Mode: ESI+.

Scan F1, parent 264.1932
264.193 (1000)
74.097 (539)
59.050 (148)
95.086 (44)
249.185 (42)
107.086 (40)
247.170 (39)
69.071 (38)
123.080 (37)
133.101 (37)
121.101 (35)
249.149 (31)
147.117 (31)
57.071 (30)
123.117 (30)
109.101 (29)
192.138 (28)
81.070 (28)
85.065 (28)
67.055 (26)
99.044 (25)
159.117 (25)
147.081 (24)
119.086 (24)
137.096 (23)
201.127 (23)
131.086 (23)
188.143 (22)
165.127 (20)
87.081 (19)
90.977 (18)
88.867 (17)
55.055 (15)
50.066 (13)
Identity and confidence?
Small ions: 123.117 C9H15+, 109.101 C8H13+, 95.086 C7H11+, 85.065 C5H9O+, 81.070 C6H9+, 74.097 C4H12N+, 69.071 C5H9+. No confident formula. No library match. Eluted at 237 s.

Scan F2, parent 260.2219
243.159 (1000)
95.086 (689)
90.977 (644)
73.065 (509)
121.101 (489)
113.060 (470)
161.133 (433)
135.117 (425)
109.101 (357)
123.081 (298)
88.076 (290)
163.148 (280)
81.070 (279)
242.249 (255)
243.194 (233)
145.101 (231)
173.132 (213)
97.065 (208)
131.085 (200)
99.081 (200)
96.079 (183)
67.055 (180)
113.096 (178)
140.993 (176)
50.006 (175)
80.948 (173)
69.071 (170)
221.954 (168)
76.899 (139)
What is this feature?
Best ion formula, uncertain: C14H30NO3+. Eluted at 238 s.
Fragment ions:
- 163.148 C12H19+ loss of C2H11NO3
- 161.133 C12H17+ loss of C2H13NO3
- 135.117 C10H15+ loss of C4H15NO3
- 131.085 C10H11+ loss of C4H19NO3
- 123.081 C8H11O+ loss of C6H19NO2
- 113.096 C7H13O+ loss of C7H17NO2
- 113.060 C6H9O2+ loss of C8H21NO
- 109.101 C8H13+ loss of C6H17NO3
- 99.081 C6H11O+ loss of C8H19NO2
- 97.065 C6H9O+ loss of C8H21NO2
- 95.086 C7H11+ loss of C7H19NO3
- 81.070 C6H9+ loss of C8H21NO3
- 73.065 C4H9O+ loss of C10H21NO2
- 69.071 C5H9+ loss of C9H21NO3
- 67.055 C5H7+ loss of C9H23NO3

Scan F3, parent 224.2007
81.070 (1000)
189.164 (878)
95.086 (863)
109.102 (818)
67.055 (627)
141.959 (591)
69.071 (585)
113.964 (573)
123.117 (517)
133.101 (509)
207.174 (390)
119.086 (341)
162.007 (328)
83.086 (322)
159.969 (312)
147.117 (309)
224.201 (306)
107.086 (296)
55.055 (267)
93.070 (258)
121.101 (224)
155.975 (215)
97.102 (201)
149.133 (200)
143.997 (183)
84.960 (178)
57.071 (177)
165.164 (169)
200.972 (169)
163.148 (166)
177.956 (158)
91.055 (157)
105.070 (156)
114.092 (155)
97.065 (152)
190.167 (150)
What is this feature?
Tentatively the lipid FA 14:2 amide (C14H25NO, [M+H]+). Eluted at 238 s.
Fragment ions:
- 224.201 C14H26NO+ (precursor)
- 207.174 C14H23O+ loss of NH3
- 189.164 C14H21+ loss of H2O + NH3
- 165.164 C12H21+ loss of C2H5NO
- 163.148 C12H19+ loss of C2H7NO
- 149.133 C11H17+ loss of C3H9NO
- 147.117 C11H15+ loss of C3H11NO
- 123.117 C9H15+ loss of C5H11NO
- 119.086 C9H11+ loss of C5H15NO
- 114.092 C6H12NO+ loss of C8H14
- 109.102 C8H13+ loss of C6H13NO
- 107.086 C8H11+ loss of C6H15NO
- 105.070 C8H9+ loss of C6H17NO
- 97.102 C7H13+ loss of C7H13NO
- 97.065 C6H9O+ loss of C8H17N
- 95.086 C7H11+ loss of C7H15NO
- 93.070 C7H9+ loss of C7H17NO
- 91.055 C7H7+ loss of C7H19NO
- 83.086 C6H11+ loss of C8H15NO
- 81.070 C6H9+ loss of C8H17NO
- 69.071 C5H9+ loss of C9H17NO
- 67.055 C5H7+ loss of C9H19NO
- 57.071 C4H9+ loss of C10H17NO
- 55.055 C4H7+ loss of C10H19NO

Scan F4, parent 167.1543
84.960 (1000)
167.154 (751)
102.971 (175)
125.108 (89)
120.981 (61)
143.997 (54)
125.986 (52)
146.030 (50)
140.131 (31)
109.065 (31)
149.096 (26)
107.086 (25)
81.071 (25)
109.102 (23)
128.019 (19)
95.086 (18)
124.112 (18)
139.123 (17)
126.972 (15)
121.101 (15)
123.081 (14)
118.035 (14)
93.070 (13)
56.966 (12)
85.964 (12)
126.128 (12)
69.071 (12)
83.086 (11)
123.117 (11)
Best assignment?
Best ion formula, uncertain: C10H19N2+. This spectrum alone may not be enough to confirm it. Much of the strong signal is not assigned to this ion. Eluted at 239 s.

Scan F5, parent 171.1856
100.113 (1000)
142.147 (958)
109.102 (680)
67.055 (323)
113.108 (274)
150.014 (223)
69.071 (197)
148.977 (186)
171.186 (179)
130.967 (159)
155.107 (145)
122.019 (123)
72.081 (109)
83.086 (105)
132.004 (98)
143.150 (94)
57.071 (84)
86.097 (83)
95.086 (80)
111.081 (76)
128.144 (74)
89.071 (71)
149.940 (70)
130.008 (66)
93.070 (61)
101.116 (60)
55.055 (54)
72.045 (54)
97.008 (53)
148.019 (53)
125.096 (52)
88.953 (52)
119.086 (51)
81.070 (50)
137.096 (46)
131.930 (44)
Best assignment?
C10H23N2+; most likely C10H22N2 as [M+H]+. No structure assigned. Eluted at 239 s.
Fragment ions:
- 171.186 C10H23N2+ (precursor)
- 128.144 C8H18N+ loss of C2H5N
- 113.108 C6H13N2+ loss of C4H10
- 100.113 C6H14N+ loss of C4H9N
- 93.070 C7H9+ loss of C3H14N2
- 86.097 C5H12N+ loss of C5H11N
- 83.086 C6H11+ loss of C4H12N2
- 81.070 C6H9+ loss of C4H14N2
- 72.081 C4H10N+ loss of C6H13N
- 69.071 C5H9+ loss of C5H14N2
- 67.055 C5H7+ loss of C5H16N2
- 57.071 C4H9+ loss of C6H14N2
- 55.055 C4H7+ loss of C6H16N2

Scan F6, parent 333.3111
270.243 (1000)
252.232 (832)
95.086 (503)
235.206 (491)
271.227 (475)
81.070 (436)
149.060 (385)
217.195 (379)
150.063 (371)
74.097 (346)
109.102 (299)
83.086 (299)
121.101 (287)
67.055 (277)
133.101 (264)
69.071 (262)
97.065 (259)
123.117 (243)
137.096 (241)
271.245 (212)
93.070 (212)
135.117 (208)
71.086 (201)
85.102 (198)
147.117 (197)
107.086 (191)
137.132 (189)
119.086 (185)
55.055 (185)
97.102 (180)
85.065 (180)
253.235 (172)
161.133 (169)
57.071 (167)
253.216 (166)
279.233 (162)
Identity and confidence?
Small ions: 133.101 C10H13+, 123.117 C9H15+, 119.086 C9H11+, 109.102 C8H13+, 107.086 C8H11+, 97.102 C7H13+, 97.065 C6H9O+, 95.086 C7H11+, 93.070 C7H9+, 85.102 C6H13+, 85.065 C5H9O+, 83.086 C6H11+, 81.070 C6H9+, 74.097 C4H12N+, 71.086 C5H11+, 67.055 C5H7+. No confident formula. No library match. Eluted at 240 s.

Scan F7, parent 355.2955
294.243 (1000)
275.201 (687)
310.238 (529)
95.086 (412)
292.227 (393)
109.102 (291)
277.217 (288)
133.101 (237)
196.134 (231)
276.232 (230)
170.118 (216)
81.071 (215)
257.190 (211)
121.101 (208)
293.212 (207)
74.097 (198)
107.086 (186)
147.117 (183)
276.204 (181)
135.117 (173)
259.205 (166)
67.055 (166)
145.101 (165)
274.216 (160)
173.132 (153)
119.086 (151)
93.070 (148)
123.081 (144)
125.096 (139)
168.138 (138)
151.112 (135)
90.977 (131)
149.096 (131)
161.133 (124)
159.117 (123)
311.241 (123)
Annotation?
Best ion formula, uncertain: C20H39N2O3+. Eluted at 240 s.
Fragment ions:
- 310.238 C18H32NO3+ loss of C2H7N
- 294.243 C18H32NO2+ loss of C2H7NO
- 277.217 C18H29O2+ loss of C2H10N2O
- 276.232 C18H30NO+ loss of C2H9NO2
- 259.205 C18H27O+ loss of C2H12N2O2
- 196.134 C11H18NO2+ loss of C9H21NO
- 173.132 C13H17+ loss of C7H22N2O3
- 170.118 C9H16NO2+ loss of C11H23NO
- 168.138 C10H18NO+ loss of C10H21NO2
- 161.133 C12H17+ loss of C8H22N2O3
- 159.117 C12H15+ loss of C8H24N2O3
- 151.112 C10H15O+
- 149.096 C10H13O+
- 147.117 C11H15+
- 145.101 C11H13+
- 135.117 C10H15+
- 133.101 C10H13+
- 125.096 C8H13O+
- 123.081 C8H11O+
- 119.086 C9H11+
- 109.102 C8H13+
- 107.086 C8H11+
- 95.086 C7H11+
- 93.070 C7H9+
- 81.071 C6H9+
- 74.097 C4H12N+
- 67.055 C5H7+

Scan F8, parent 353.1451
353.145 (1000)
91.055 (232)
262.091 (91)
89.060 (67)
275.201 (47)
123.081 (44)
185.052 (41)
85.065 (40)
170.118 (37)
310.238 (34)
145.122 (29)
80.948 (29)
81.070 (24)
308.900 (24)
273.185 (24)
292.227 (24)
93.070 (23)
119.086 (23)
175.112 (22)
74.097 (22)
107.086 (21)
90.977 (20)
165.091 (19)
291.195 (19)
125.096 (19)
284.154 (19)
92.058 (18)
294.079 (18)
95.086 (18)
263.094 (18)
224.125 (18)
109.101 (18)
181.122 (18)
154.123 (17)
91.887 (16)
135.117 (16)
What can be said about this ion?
Best ion formula, uncertain: C25H22P+. Eluted at 241 s.

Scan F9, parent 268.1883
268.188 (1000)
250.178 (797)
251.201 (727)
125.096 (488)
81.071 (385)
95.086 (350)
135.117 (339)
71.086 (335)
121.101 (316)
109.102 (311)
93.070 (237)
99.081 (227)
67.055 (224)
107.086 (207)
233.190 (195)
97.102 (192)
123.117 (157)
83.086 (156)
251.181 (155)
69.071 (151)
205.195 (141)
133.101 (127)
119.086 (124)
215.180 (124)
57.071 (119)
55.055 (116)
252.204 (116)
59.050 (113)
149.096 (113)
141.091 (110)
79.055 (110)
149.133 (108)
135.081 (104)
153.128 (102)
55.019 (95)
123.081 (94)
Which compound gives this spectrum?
Losses from the precursor: H2O to 250.178. Small ions: 99.081 C6H11O+, 97.102 C7H13+, 83.086 C6H11+, 71.086 C5H11+. No confident formula. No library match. Eluted at 242 s.

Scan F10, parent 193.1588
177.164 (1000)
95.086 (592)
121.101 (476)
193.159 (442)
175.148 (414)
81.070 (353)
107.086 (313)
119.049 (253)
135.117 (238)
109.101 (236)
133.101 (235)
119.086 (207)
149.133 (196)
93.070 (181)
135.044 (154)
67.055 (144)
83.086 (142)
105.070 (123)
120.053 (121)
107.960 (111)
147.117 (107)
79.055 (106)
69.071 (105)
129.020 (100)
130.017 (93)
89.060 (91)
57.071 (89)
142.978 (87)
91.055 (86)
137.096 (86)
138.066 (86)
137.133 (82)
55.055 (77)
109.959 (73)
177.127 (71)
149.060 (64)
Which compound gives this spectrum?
The ion is C13H21O+. Eluted at 242 s.
Fragment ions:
- 193.159 C13H21O+ (precursor)
- 177.127 C12H17O+ loss of CH4
- 175.148 C13H19+ loss of H2O
- 149.133 C11H17+ loss of C2H4O
- 147.117 C11H15+ loss of C2H6O
- 137.133 C10H17+ loss of C3H4O
- 137.096 C9H13O+ loss of C4H8
- 135.117 C10H15+ loss of C3H6O
- 133.101 C10H13+ loss of C3H8O
- 119.086 C9H11+ loss of C4H10O
- 109.101 C8H13+ loss of C5H8O
- 107.086 C8H11+ loss of C5H10O
- 105.070 C8H9+ loss of C5H12O
- 95.086 C7H11+ loss of C6H10O
- 93.070 C7H9+ loss of C6H12O
- 91.055 C7H7+ loss of C6H14O
- 83.086 C6H11+ loss of C7H10O
- 81.070 C6H9+ loss of C7H12O
- 79.055 C6H7+ loss of C7H14O
- 69.071 C5H9+ loss of C8H12O
- 67.055 C5H7+ loss of C8H14O
- 57.071 C4H9+ loss of C9H12O
- 55.055 C4H7+ loss of C9H14O

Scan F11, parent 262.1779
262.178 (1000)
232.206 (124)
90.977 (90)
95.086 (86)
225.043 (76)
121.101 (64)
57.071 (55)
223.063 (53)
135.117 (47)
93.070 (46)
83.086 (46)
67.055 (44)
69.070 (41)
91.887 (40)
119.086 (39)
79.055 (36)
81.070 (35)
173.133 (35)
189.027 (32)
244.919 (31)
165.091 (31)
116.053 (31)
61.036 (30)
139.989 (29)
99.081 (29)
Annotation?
The ion is C14H25NNaO2+. Another ion of the same compound would help confirm this. Eluted at 242 s.
Fragment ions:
- 262.178 C14H25NNaO2+ (precursor)
- 173.133 C13H17+ loss of CH8NNaO2
- 165.091 C10H13O2+ loss of C4H12NNa
- 135.117 C10H15+ loss of C4H10NNaO2
- 119.086 C9H11+ loss of C5H14NNaO2
- 99.081 C6H11O+ loss of C8H14NNaO
- 95.086 C7H11+ loss of C7H14NNaO2
- 93.070 C7H9+ loss of C7H16NNaO2
- 83.086 C6H11+ loss of C8H14NNaO2
- 81.070 C6H9+ loss of C8H16NNaO2
- 79.055 C6H7+ loss of C8H18NNaO2
- 69.070 C5H9+ loss of C9H16NNaO2
- 67.055 C5H7+ loss of C9H18NNaO2
- 57.071 C4H9+

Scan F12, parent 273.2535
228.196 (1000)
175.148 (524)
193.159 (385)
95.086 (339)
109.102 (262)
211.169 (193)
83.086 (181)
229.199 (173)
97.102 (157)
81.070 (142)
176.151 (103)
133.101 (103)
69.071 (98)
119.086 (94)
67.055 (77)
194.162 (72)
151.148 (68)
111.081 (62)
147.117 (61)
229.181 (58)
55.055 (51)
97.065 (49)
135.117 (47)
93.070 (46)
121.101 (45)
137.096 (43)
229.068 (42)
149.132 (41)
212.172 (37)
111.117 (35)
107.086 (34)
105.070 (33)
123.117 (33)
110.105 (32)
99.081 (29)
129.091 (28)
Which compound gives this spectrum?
Best ion formula, uncertain: C15H33N2O2+. This spectrum alone may not be enough to confirm it. Eluted at 242 s.
Fragment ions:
- 228.196 C13H26NO2+ loss of C2H7N
- 149.132 C11H17+ loss of C4H16N2O2
- 147.117 C11H15+ loss of C4H18N2O2
- 137.096 C9H13O+ loss of C6H20N2O
- 135.117 C10H15+ loss of C5H18N2O2
- 133.101 C10H13+ loss of C5H20N2O2
- 119.086 C9H11+ loss of C6H22N2O2
- 111.081 C7H11O+ loss of C8H22N2O
- 109.102 C8H13+ loss of C7H20N2O2
- 97.102 C7H13+ loss of C8H20N2O2
- 97.065 C6H9O+ loss of C9H24N2O
- 95.086 C7H11+ loss of C8H22N2O2
- 93.070 C7H9+ loss of C8H24N2O2
- 83.086 C6H11+ loss of C9H22N2O2
- 81.070 C6H9+ loss of C9H24N2O2
- 69.071 C5H9+
- 67.055 C5H7+
- 55.055 C4H7+

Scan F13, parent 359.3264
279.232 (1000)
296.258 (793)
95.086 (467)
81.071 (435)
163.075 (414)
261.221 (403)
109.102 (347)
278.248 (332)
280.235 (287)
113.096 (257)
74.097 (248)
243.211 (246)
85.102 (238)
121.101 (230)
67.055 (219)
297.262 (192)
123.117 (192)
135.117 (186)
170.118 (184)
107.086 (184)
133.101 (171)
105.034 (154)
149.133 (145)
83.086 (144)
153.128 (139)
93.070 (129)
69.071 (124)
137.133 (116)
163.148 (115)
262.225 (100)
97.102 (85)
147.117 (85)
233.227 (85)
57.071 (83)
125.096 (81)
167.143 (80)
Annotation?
Small ions: 153.128 C10H17O+, 149.133 C11H17+, 147.117 C11H15+, 137.133 C10H17+, 135.117 C10H15+, 133.101 C10H13+, 125.096 C8H13O+, 123.117 C9H15+, 113.096 C7H13O+, 109.102 C8H13+, 107.086 C8H11+, 97.102 C7H13+, 95.086 C7H11+, 93.070 C7H9+, 85.102 C6H13+, 83.086 C6H11+, 81.071 C6H9+, 74.097 C4H12N+. No confident formula. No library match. Eluted at 244 s.

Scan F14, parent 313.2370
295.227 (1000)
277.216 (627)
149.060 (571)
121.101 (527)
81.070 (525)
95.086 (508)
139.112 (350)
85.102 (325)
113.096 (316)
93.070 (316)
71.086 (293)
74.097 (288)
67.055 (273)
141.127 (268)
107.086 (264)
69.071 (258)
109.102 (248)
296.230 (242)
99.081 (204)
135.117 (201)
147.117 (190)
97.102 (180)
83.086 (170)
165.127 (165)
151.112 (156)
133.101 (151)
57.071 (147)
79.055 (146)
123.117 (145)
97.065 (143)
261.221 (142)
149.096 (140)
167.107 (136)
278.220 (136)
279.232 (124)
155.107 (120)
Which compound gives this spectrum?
The ion is C18H33O4+. Eluted at 244 s.
Fragment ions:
- 277.216 C18H29O2+ loss of 2 H2O
- 167.107 C10H15O2+ loss of C8H18O2
- 165.127 C11H17O+ loss of C7H16O3
- 155.107 C9H15O2+ loss of C9H18O2
- 151.112 C10H15O+ loss of C8H18O3
- 149.096 C10H13O+ loss of C8H20O3
- 149.060 C9H9O2+ loss of C9H24O2
- 147.117 C11H15+ loss of C7H18O4
- 141.127 C9H17O+ loss of C9H16O3
- 139.112 C9H15O+ loss of C9H18O3
- 135.117 C10H15+ loss of C8H18O4
- 133.101 C10H13+ loss of C8H20O4
- 123.117 C9H15+ loss of C9H18O4
- 113.096 C7H13O+
- 109.102 C8H13+
- 107.086 C8H11+
- 99.081 C6H11O+
- 97.102 C7H13+
- 97.065 C6H9O+
- 95.086 C7H11+
- 93.070 C7H9+
- 85.102 C6H13+
- 83.086 C6H11+
- 81.070 C6H9+
- 79.055 C6H7+
- 71.086 C5H11+
- 69.071 C5H9+
- 67.055 C5H7+
- 57.071 C4H9+

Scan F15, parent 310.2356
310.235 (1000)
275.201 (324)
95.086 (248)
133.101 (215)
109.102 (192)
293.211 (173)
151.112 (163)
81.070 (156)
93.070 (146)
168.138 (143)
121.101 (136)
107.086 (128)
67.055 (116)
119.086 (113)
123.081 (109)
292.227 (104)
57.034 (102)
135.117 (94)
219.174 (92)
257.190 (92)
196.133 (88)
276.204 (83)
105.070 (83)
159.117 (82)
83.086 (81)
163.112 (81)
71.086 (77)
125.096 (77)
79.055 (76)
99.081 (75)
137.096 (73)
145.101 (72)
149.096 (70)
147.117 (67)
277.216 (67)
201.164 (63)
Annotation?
The ion is C16H33NNaO3+. Another ion of the same compound would help confirm this. Eluted at 245 s.
Fragment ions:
- 310.235 C16H33NNaO3+ (precursor)
- 219.174 C15H23O+ loss of CH10NNaO2
- 201.164 C15H21+ loss of CH12NNaO3
- 168.138 C10H18NO+ loss of C6H15NaO2
- 163.112 C11H15O+ loss of C5H18NNaO2
- 159.117 C12H15+ loss of C4H18NNaO3
- 151.112 C10H15O+ loss of C6H18NNaO2
- 149.096 C10H13O+ loss of C6H20NNaO2
- 147.117 C11H15+ loss of C5H18NNaO3
- 145.101 C11H13+ loss of C5H20NNaO3
- 137.096 C9H13O+ loss of C7H20NNaO2
- 135.117 C10H15+ loss of C6H18NNaO3
- 133.101 C10H13+ loss of C6H20NNaO3
- 125.096 C8H13O+ loss of C8H20NNaO2
- 123.081 C8H11O+ loss of C8H22NNaO2
- 119.086 C9H11+ loss of C7H22NNaO3
- 109.102 C8H13+
- 107.086 C8H11+
- 105.070 C8H9+
- 99.081 C6H11O+
- 95.086 C7H11+
- 93.070 C7H9+
- 83.086 C6H11+
- 81.070 C6H9+
- 79.055 C6H7+
- 71.086 C5H11+
- 67.055 C5H7+
- 57.034 C3H5O+

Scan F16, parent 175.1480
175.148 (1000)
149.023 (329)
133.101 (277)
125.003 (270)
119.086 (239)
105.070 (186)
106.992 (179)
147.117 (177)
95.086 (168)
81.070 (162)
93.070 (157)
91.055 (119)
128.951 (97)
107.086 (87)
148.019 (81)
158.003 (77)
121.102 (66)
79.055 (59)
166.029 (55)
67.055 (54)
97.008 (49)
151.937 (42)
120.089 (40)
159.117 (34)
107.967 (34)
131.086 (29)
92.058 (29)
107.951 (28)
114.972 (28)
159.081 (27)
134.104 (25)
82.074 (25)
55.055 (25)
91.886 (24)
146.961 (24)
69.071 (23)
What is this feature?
The ion is C13H19+. Possibly formed in the source. Eluted at 245 s.
Fragment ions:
- 175.148 C13H19+ (precursor)
- 159.117 C12H15+ loss of CH4
- 147.117 C11H15+ loss of C2H4
- 133.101 C10H13+ loss of C3H6
- 131.086 C10H11+ loss of C3H8
- 119.086 C9H11+ loss of C4H8
- 107.086 C8H11+ loss of C5H8
- 105.070 C8H9+ loss of C5H10
- 95.086 C7H11+ loss of C6H8
- 93.070 C7H9+ loss of C6H10
- 91.055 C7H7+ loss of C6H12
- 81.070 C6H9+ loss of C7H10
- 79.055 C6H7+ loss of C7H12
- 69.071 C5H9+ loss of C8H10
- 67.055 C5H7+ loss of C8H12
- 55.055 C4H7+ loss of C9H12

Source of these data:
MS platform: Q Exactive
Study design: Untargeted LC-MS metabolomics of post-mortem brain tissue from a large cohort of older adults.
Run type: blank
Title: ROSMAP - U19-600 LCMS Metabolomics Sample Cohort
Tags: brain
